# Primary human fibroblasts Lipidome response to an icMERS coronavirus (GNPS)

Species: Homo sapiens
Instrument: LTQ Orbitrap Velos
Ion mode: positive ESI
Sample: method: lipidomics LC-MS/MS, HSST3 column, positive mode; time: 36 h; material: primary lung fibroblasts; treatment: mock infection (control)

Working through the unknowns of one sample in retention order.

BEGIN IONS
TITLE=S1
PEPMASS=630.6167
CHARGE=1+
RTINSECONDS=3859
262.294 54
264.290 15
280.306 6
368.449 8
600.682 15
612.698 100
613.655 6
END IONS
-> Composition C42H80NO2+; not identified further. A better scan would help confirm this. Some main peaks are unassigned, so the spectrum may be mixed.

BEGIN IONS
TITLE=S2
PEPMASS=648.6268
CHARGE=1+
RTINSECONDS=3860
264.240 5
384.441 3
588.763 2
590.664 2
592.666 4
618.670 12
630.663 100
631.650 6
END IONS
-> Composition C42H82NO3+; not identified further. A better scan would help confirm this. Some main peaks are unassigned, so the spectrum may be mixed.

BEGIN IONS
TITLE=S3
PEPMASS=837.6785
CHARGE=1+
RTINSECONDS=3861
146.981 14 C2H5NaO4P+
184.073 5
614.622 3
632.632 3
654.614 100
778.606 36 C44H86NNaO6P+ (C3H9N lost)
837.682 3 precursor
END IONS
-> Probably SM 42:1;O2, C47H95N2O6P, as [M+Na]+.

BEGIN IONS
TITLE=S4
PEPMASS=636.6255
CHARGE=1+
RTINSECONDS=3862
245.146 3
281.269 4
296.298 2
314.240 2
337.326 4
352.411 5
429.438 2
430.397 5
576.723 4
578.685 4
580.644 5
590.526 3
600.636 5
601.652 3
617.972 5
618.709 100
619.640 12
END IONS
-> Composition C41H82NO3+; not identified further. A better scan would help confirm this.

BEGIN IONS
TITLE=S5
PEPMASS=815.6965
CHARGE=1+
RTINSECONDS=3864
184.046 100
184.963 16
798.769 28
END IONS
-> Best ion formula, uncertain: C47H96N2O6P+.

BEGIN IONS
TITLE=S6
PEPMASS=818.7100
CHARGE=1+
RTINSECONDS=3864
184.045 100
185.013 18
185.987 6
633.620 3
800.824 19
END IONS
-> Best ion formula, uncertain: C46H97N3O6P+. A better scan would help confirm this.

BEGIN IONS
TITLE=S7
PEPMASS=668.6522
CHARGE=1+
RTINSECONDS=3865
95.085 5 C7H11+
97.101 3
109.101 4
123.116 2
252.268 6 C17H34N+
264.268 42 C18H34N+
265.252 16 C18H33O+
270.278 3
282.278 65 C18H36NO+
283.262 3
300.289 66 C18H38NO2+
311.294 13 C20H39O2+
312.297 6
318.299 29 C18H40NO3+
324.361 9 C22H46N+
352.392 5 C24H50N+
368.388 20 C24H50NO+
468.477 4
482.491 5 C31H64NO2+
496.508 6 C32H66NO2+
510.523 7 C33H68NO2+
524.539 8 C34H70NO2+
538.554 9 C35H72NO2+
552.570 8 C36H74NO2+
566.586 7 C37H76NO2+
580.600 4 C38H78NO2+ (C4H8O2 lost)
632.631 22 C42H82NO2+ (2 H2O lost)
650.641 100 C42H84NO3+ (H2O lost)
END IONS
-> A weak lead: Cer 42:0;O3, C42H85NO4, [M+H]+.

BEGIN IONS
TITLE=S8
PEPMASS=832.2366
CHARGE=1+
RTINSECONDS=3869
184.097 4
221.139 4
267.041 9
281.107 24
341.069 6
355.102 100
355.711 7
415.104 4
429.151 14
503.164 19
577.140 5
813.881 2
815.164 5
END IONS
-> Likely siloxane background ion. A better scan would help confirm this.

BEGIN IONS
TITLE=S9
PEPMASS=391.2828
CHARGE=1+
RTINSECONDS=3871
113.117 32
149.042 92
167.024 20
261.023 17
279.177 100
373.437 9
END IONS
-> Likely siloxane background ion.

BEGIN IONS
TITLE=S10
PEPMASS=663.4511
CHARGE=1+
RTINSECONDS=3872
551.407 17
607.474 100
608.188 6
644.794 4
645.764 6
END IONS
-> Composition C42H64O4P+; not identified further. A better scan would help confirm this.

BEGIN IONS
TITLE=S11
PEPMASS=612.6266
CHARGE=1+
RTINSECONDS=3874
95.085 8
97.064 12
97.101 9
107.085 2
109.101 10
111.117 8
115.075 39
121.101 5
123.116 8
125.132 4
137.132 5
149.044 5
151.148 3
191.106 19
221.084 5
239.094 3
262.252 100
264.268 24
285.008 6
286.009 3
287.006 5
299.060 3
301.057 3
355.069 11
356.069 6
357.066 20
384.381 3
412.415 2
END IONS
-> Small ions: 123.116 C9H15+, 121.101 C9H13+, 111.117 C8H15+, 109.101 C8H13+, 97.101 C7H13+, 95.085 C7H11+. Ranked ion formulas (unconfirmed): C39H82NO3+ (score 0.17, explains 75%). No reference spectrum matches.

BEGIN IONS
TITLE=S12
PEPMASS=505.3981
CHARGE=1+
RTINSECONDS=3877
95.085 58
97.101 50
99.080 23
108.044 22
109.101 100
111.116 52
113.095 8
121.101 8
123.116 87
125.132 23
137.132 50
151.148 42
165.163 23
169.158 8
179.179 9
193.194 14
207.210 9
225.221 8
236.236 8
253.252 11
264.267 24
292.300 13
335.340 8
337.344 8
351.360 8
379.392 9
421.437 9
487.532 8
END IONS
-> Ranked ion formulas (unconfirmed): C30H53N2O4+ (score 0.61, explains 97%). The first would be C30H52N2O4 as [M+H]+. Under C30H53N2O4+: fragment formulas: 379.392 C26H51O+, 351.360 C24H47O+, 337.344 C23H45O+, 335.340 C22H43N2+, 292.300 C20H38N+, 264.267 C18H34N+, 253.252 C17H33O+, 236.236 C16H30N+, 225.221 C15H29O+, 207.210 C15H27+, 193.194 C14H25+, 179.179 C13H23+, 169.158 C11H21O+, 165.163 C12H21+, 151.148 C11H19+, 137.132 C10H17+, 125.132 C9H17+, 123.116 C9H15+, 121.101 C9H13+, 113.095 C7H13O+, 111.116 C8H15+, 109.101 C8H13+, 108.044 C6H6NO+, 99.080 C6H11O+, 97.101 C7H13+, 95.085 C7H11+. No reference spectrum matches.

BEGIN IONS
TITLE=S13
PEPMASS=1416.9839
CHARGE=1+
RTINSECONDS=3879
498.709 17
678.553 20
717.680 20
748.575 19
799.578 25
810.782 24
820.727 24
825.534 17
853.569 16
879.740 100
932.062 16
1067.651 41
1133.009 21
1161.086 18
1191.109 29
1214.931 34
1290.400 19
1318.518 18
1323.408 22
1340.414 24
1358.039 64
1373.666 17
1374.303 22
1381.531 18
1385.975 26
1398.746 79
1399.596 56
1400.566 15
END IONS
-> Best ion formula, uncertain: C77H144NO17P2+. Some main peaks are unassigned, so the spectrum may be mixed.

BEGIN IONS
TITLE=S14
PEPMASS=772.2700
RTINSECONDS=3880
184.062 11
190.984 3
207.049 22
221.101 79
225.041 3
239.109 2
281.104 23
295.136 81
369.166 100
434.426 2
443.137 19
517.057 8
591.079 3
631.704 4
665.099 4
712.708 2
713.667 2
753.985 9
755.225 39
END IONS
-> Likely siloxane background ion. A better scan would help confirm this.

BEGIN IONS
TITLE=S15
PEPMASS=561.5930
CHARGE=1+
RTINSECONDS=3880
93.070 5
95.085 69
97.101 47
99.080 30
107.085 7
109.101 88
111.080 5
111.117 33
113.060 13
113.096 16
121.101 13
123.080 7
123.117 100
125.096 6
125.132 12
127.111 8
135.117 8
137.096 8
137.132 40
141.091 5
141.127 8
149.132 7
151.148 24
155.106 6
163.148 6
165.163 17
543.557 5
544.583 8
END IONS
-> Small ions: 165.163 C12H21+, 163.148 C12H19+, 151.148 C11H19+, 149.132 C11H17+, 137.132 C10H17+, 135.117 C10H15+, 125.132 C9H17+, 123.117 C9H15+, 123.080 C8H11O+, 121.101 C9H13+, 111.117 C8H15+, 109.101 C8H13+, 107.085 C8H11+, 97.101 C7H13+, 95.085 C7H11+. Ranked ion formulas (unconfirmed): C39H77O+ (score 0.43, explains 93%). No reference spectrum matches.

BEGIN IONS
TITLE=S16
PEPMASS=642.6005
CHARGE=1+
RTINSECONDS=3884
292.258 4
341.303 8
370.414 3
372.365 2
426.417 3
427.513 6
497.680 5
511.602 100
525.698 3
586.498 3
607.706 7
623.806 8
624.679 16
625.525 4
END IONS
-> Best ion formula, uncertain: C39H80NO5+.

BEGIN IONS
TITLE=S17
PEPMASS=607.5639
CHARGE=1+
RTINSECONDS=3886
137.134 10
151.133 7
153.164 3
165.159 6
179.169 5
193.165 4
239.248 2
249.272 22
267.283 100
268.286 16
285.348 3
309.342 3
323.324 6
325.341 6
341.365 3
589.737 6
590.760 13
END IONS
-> Composition C39H75O4+; not identified further. A better scan would help confirm this.

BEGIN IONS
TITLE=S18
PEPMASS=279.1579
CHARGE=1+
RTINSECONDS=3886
149.023 100 C8H5O3+
END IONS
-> Tentatively Dibutyl phthalate, CCCCOC(=O)c1ccccc1C(=O)OCCCC or a related isomer (C16H22O4, [M+H]+). Class: Benzene and substituted derivatives.
Ranked candidates for C16H22O4 [M+H]+: Dibutyl phthalate, CCCCOC(=O)c1ccccc1C(=O)OCCCC 0.52; Diisobutyl phthalate, CC(C)COC(=O)c1ccccc1C(=O)OCC(C)C 0.07; MEHP, CCCCC(CC)COC(=O)c1ccccc1C(=O)O 0.05; none of these 0.36

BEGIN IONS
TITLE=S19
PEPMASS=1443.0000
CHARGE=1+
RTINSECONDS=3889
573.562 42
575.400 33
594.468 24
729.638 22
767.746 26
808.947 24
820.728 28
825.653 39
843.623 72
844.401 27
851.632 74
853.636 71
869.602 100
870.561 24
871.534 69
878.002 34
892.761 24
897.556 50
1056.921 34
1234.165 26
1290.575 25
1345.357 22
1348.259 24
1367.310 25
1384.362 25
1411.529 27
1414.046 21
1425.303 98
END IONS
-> Best ion formula, uncertain: C79H146NO17P2+. Some main peaks are unassigned, so the spectrum may be mixed.
